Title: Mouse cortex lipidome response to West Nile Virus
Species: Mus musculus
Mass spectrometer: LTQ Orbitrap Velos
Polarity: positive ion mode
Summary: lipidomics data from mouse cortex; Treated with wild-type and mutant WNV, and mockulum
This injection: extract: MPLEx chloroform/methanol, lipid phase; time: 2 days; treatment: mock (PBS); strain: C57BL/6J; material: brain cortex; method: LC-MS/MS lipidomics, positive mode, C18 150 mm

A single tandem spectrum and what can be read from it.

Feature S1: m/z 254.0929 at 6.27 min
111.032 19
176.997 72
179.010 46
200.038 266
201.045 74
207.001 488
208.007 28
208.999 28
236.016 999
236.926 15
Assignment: The ion is C13H17ClNO2+. A better scan would help confirm this. Much of the strong signal is not assigned to this ion.
